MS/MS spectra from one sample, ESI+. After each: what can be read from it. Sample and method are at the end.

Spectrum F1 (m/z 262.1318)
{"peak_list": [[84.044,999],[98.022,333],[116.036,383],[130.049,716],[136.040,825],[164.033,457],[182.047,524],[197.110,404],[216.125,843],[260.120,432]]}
Neutral losses: CH2O2 to 216.125. RT 1.4 min.

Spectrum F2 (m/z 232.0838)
{"peak_list": [[84.044,76,"C4H6NO+"],[86.060,207,"C4H8NO+"],[140.071,69,"C7H10NO2+ loss of C2H4O4"],[144.066,89,"C6H10NO3+ loss of C3H4O3"],[158.081,71,"C7H12NO3+ loss of C2H2O3"],[172.060,245,"C7H10NO4+ loss of C2H4O2"],[186.076,999,"C8H12NO4+ loss of CH2O2"],[186.105,85],[187.079,139],[197.090,71]]}
Ion C9H14NO6+, likely [M+H]+ of C9H13NO6; structure open. RT 0.9 min.
Candidates for C9H13NO6 [M+H]+, with the chance of each: 0.15 O=C(O)CC(C(=O)O)N1CCCC1C(=O)O | 0.85 not listed

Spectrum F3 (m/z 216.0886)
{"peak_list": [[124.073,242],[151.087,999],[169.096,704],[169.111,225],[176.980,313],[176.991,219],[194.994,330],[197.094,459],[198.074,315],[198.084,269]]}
Tentative composition C9H14NO5+. This scan alone may not settle the call. Much of the strong signal is not assigned to this ion. RT 1.5 min.

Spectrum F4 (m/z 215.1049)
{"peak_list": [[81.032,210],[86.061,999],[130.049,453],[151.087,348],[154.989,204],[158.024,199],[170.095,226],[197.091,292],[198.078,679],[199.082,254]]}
Tentative composition C9H15N2O4+. RT 1.0 min.

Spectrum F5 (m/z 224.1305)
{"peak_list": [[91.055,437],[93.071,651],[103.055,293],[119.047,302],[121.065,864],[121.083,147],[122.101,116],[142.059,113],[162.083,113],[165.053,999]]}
Candidate ion formulas, none certain: C12H18NO3+, score 0.61. Top candidate: [M+H]+ of C12H17NO3. Under C12H18NO3+: fragment formulas: 165.053 C9H9O3+, 121.065 C8H9O+, 103.055 C8H7+, 93.071 C7H9+, 91.055 C7H7+. RT 1.6 min.

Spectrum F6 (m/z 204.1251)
{"peak_list": [[84.954,21],[85.028,999,"C4H5O2+"],[86.033,92],[97.003,22],[126.984,21],[142.059,26],[144.102,101,"C7H14NO2+ loss of C2H4O2"],[145.050,214,"C6H9O4+ loss of C3H9N"],[145.105,30],[157.130,31]]}
Composition C9H18NO4+; not identified further. This scan alone may not settle the call. RT 1.4 min.

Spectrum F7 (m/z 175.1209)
{"peak_list": [[84.081,104,"C5H10N+ loss of CH5N3O2"],[97.076,107,"C5H9N2+ loss of CH6N2O2"],[112.086,235,"C5H10N3+ loss of CH5NO2"],[113.097,60],[116.069,999],[117.074,153],[130.097,911,"C5H12N3O+ loss of CH3NO"],[131.097,60],[158.093,223,"C6H12N3O2+ loss of NH3"],[175.120,476,"precursor"]]}
Likely Arginine, NC(N)=NCCCC(N)C(=O)O (C6H14N4O2, [M+H]+). RT 0.7 min.
Candidates for C6H14N4O2 [M+H]+, with the chance of each: 0.88 Arginine, NC(N)=NCCCC(N)C(=O)O | 0.12 not listed

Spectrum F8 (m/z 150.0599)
{"peak_list": [[81.059,111],[84.044,261,"C4H6NO+ loss of CH6OS"],[87.025,321,"C4H7S+ loss of CH5NO2"],[102.053,651],[102.067,102],[104.052,789,"C4H10NS+ loss of CH2O2"],[111.048,105],[121.026,210],[133.031,999,"C5H9O2S+ loss of NH3"],[134.033,225]]}
Ion C5H12NO2S+, likely [M+H]+ of C5H11NO2S; structure open. This scan alone may not settle the call. RT 1.3 min.
Candidates for C5H11NO2S [M+H]+, with the chance of each: 0.32 Methionine, CSCCC(N)C(=O)O | 0.68 not listed

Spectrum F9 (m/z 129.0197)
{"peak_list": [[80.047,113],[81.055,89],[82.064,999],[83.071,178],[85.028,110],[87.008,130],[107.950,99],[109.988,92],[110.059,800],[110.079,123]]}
Tentative composition C5H5O4+. Possibly formed in the source. Much of the strong signal is not assigned to this ion. RT 1.6 min.

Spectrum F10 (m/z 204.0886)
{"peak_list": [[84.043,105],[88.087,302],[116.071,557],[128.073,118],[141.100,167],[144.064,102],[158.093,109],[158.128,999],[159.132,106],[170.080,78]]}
Tentative composition C8H14NO5+. RT 0.9 min.

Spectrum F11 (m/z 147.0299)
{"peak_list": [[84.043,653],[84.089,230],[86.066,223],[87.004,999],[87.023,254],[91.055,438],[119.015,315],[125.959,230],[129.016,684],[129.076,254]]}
Unassigned. RT 1.6 min.

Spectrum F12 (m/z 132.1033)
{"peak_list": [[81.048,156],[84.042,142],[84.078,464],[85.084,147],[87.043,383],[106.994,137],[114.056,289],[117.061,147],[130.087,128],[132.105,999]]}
Not annotated. RT 0.9 min.

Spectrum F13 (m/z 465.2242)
{"peak_list": [[84.045,29],[86.060,35],[87.045,60,"C4H7O2+"],[104.070,112,"C4H10NO2+"],[130.048,32],[170.080,91,"C8H12NO3+"],[198.077,43,"C9H12NO4+"],[216.087,175,"C9H14NO5+"],[233.113,999,"C9H17N2O5+"],[234.117,87]]}
Ion C18H33N4O10+, likely [2M+H]+ of C9H16N2O5; structure open. Likely class: Carboxylic acids and derivatives. Another ion of the same compound would help confirm this. RT 1.5 min.

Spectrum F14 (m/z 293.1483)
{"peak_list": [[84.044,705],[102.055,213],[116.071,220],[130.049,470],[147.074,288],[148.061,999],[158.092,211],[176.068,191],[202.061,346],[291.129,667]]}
Small ions: 116.071 C5H10NO2+, 102.055 C4H8NO2+. RT 0.7 min.

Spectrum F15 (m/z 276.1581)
{"peak_list": [[100.076,829,"C5H10NO+"],[112.076,456,"C6H10NO+"],[129.102,999,"C6H13N2O+"],[130.085,253,"C6H12NO2+"],[147.115,378,"C6H15N2O2+"],[153.105,229],[176.983,473],[195.113,843,"C10H15N2O2+ loss of CH7NO3"],[258.147,635,"C11H20N3O4+ loss of H2O"],[259.141,219]]}
Ion C11H22N3O5+, likely [M+H]+ of C11H21N3O5; structure open. RT 1.3 min.
Candidates for C11H21N3O5 [M+H]+, with the chance of each: 0.09 NC(CCCCNC(=O)CCC(N)C(=O)O)C(=O)O | 0.09 H-Glu-Lys-OH, NCCCCC(NC(=O)C(N)CCC(=O)O)C(=O)O | 0.82 not listed

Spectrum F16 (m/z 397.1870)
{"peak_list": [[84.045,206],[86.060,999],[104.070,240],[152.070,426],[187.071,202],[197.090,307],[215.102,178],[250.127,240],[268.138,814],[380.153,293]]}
Small ions: 104.070 C4H10NO2+, 86.060 C4H8NO+. RT 1.6 min.

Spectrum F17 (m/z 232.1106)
{"peak_list": [[81.042,132],[84.046,246,"C4H6NO+"],[104.075,137],[106.066,290,"C7H8N+"],[131.060,86,"C8H7N2+"],[167.115,100],[186.103,483,"C11H12N3+ loss of CH2O2"],[187.101,97],[213.128,86],[232.108,999,"precursor"]]}
Tentative composition C12H14N3O2+. RT 1.8 min.

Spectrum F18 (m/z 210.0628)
{"peak_list": [[111.006,171,"C5H3O3+ loss of CH9NO4"],[129.018,999,"C5H5O4+ loss of CH7NO3"],[130.022,69],[131.022,62],[139.003,419],[147.029,103,"C5H7O5+ loss of CH5NO2"],[157.001,57],[157.013,372,"C6H5O5+ loss of 2 H2O + NH3"],[158.014,117],[175.027,71]]}
Likely Citric acid, O=C(O)CC(O)(CC(=O)O)C(=O)O (C6H8O7, [M+NH4]+). RT 1.6 min.
Candidates for C6H8O7 [M+NH4]+, with the chance of each: 0.88 Citric acid, O=C(O)CC(O)(CC(=O)O)C(=O)O | 0.12 not listed

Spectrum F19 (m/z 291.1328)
{"peak_list": [[112.089,95],[175.119,484,"C6H15N4O2+"],[186.078,124,"C8H12NO4+"],[201.096,89,"C7H13N4O3+ loss of C3H6O3"],[214.074,159],[228.095,73],[232.079,237],[256.097,83],[274.102,70,"C10H16N3O6+ loss of NH3"],[291.132,999,"precursor"]]}
Ion C10H19N4O6+, likely [M+H]+ of C10H18N4O6; structure open. RT 1.3 min.
Candidates for C10H18N4O6 [M+H]+, with the chance of each: 0.38 NC(N)=NCCCC(NC(CC(=O)O)C(=O)O)C(=O)O | 0.07 N=C(N)NCCCC(NC(=O)CC(O)C(=O)O)C(=O)O | 0.05 N2-(3-Carboxy-2-hydroxy-1-oxopropyl)arginine, N=C(N)NCCCC(NC(=O)C(O)CC(=O)O)C(=O)O | 0.50 not listed

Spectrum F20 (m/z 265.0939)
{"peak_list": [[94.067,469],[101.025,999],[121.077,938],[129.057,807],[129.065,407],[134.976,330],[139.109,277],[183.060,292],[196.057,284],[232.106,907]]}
Unassigned. RT 2.0 min.

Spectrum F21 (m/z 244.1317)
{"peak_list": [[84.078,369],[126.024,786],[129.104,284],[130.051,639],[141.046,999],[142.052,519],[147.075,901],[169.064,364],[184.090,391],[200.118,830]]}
Small ions: 129.104 C6H13N2O+. RT 0.9 min.

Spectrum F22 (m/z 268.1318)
{"peak_list": [[84.045,276,"C4H6NO+"],[94.065,799,"C6H8N+"],[121.076,999,"C7H9N2+"],[122.060,344,"C7H8NO+"],[122.079,156],[123.067,253],[130.050,244,"C5H8NO3+"],[232.108,610,"C12H14N3O2+ loss of 2 H2O"],[233.092,155,"C12H13N2O3+ loss of H2O + NH3"],[250.118,150,"C12H16N3O3+ loss of H2O"]]}
Tentatively Agaritine, NC(CCC(=O)NNc1ccc(CO)cc1)C(=O)O (C12H17N3O4, [M+H]+). RT 1.8 min.
Candidates for C12H17N3O4 [M+H]+, with the chance of each: 0.51 Agaritine, NC(CCC(=O)NNc1ccc(CO)cc1)C(=O)O | 0.49 not listed

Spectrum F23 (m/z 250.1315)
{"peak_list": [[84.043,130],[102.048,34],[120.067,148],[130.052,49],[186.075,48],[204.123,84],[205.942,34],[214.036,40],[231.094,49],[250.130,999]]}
Candidate ion formulas, none certain: C10H20NO6+, score 0.60. Top candidate: [M+H]+ of C10H19NO6. Under C10H20NO6+: fragment formulas: 204.123 C9H18NO4+, 186.075 C8H12NO4+, 120.067 C4H10NO3+, 84.043 C4H6NO+. Neutral losses: CH2O2 to 204.123. RT 1.0 min.

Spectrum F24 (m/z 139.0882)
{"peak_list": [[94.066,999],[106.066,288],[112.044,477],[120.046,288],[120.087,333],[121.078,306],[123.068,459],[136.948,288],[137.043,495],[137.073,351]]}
Tentative composition C7H11N2O+. Much of the strong signal is not assigned to this ion. RT 1.8 min.

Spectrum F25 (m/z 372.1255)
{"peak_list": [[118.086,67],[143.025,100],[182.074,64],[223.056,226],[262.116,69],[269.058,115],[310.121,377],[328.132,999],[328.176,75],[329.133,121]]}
Neutral losses: CO2 to 328.132. Small ions: 118.086 C5H12NO2+. RT 1.2 min.

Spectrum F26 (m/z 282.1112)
{"peak_list": [[81.033,342,"C5H5O+"],[84.044,747,"C4H6NO+"],[108.044,930,"C6H6NO+"],[130.057,294],[135.057,369,"C7H7N2O+"],[136.038,569,"C7H6NO2+"],[137.048,753],[153.064,772],[175.087,999,"C10H11N2O+"],[219.075,959,"C11H11N2O3+ loss of CH5NO2"]]}
Tentative composition C12H16N3O5+. RT 1.9 min.
Candidates for C12H15N3O5 [M+H]+, with the chance of each: 0.20 N2-gamma-Glutamyl-p-hydrazinobenzoic acid, NC(CCC(=O)NNc1ccc(C(=O)O)cc1)C(=O)O | 0.08 Anthglutin, NC(CCC(=O)NNc1ccccc1C(=O)O)C(=O)O | 0.72 not listed

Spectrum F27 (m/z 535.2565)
{"peak_list": [[94.065,119,"C6H8N+"],[121.076,330,"C7H9N2+"],[123.068,67],[130.050,57,"C5H8NO3+"],[232.107,230,"C12H14N3O2+"],[233.093,47,"C12H13N2O3+"],[250.119,928,"C12H16N3O3+"],[251.123,100],[268.129,999,"C12H18N3O4+"],[269.133,117]]}
Tentative composition C24H35N6O8+. Likely class: Carboxylic acids and derivatives. Another ion of the same compound would help confirm this. RT 1.8 min.

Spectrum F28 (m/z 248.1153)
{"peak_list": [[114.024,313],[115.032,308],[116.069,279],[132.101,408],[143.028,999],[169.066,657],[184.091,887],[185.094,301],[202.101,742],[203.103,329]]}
Composition C10H18NO6+; not identified further. Another ion of the same compound would help confirm this. Much of the strong signal is not assigned to this ion. RT 0.8 min.

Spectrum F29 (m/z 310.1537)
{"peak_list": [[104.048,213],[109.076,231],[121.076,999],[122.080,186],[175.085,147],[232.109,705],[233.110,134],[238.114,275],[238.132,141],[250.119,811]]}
Unassigned. RT 1.7 min.

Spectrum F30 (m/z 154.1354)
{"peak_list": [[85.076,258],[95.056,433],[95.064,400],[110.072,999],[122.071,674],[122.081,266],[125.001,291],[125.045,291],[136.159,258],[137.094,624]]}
Tentative composition C8H16N3+. This scan alone may not settle the call. Much of the strong signal is not assigned to this ion. RT 0.7 min.

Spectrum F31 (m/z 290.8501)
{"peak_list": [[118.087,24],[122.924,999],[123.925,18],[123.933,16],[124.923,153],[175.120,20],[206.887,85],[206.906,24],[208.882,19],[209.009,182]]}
Likely inorganic or metal-containing ion. RT 0.7 min.

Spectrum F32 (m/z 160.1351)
{"peak_list": [[84.082,69,"C5H10N+ loss of C3H8O2"],[101.059,999,"C5H9O2+ loss of C3H9N"],[112.079,88],[114.091,72,"C6H12NO+ loss of C2H6O"],[116.070,79,"C5H10NO2+ loss of C3H8"],[126.069,65],[132.994,86],[158.099,231],[158.124,47],[160.133,713,"precursor"]]}
Tentative composition C8H18NO2+. RT 1.2 min.

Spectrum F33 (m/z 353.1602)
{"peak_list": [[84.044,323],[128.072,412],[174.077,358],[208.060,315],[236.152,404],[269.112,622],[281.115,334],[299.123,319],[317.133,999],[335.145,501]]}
Neutral losses: H2O to 335.145, 3 H2O to 299.123. RT 1.0 min.

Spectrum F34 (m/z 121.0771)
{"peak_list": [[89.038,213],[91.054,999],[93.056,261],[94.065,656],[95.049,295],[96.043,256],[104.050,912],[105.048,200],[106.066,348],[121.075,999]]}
Ion C7H9N2+, likely [M+H]+ of C7H8N2; structure open. RT 1.8 min.
